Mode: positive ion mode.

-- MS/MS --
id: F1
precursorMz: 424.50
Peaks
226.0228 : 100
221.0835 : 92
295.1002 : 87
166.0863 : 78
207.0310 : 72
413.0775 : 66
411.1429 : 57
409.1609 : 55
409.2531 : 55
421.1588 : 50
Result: Likely siloxane background ion. This scan alone may not settle the call. Confidence 0.93. RT = 343 s

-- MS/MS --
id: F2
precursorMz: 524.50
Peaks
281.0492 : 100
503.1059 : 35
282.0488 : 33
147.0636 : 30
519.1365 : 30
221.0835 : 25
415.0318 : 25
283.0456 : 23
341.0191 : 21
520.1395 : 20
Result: Likely siloxane background ion. Confidence 0.95. RT = 343 s

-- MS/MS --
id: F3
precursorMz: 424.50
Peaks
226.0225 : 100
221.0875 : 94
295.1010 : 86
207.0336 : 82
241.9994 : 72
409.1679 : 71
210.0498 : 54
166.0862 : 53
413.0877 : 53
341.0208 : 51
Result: Likely siloxane background ion. This scan alone may not settle the call. Confidence 0.93. RT = 343 s

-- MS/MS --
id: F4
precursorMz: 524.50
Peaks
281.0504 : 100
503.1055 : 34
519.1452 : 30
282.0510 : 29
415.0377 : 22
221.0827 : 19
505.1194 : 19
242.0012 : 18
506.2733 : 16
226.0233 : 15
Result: Likely siloxane background ion. Confidence 0.95. RT = 343 s

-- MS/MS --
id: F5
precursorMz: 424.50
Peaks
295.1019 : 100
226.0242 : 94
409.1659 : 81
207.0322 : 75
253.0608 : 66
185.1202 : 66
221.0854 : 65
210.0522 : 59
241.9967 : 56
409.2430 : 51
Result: Likely siloxane background ion. This scan alone may not settle the call. Confidence 0.93. RT = 344 s

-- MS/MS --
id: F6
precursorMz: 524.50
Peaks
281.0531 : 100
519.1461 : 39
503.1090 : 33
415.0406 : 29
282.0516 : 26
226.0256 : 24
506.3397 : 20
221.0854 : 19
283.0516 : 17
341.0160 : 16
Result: Likely siloxane background ion. Confidence 0.95. RT = 344 s

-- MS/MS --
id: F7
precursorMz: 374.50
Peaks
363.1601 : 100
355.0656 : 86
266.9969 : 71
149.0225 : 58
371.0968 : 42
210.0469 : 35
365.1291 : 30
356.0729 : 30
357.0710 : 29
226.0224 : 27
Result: Likely siloxane background ion. This scan alone may not settle the call. Confidence 0.93. RT = 345 s

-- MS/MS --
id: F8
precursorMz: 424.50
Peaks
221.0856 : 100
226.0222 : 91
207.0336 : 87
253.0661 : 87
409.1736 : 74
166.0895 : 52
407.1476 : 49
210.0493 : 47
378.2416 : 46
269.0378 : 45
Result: Likely siloxane background ion. This scan alone may not settle the call. Confidence 0.93. RT = 345 s

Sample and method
Species: Homo sapiens
MS platform: TripleTOF 5600+
Run details: method: SWATH positive mode; clinical group: NASH with hepatocellular carcinoma; material: serum
Title: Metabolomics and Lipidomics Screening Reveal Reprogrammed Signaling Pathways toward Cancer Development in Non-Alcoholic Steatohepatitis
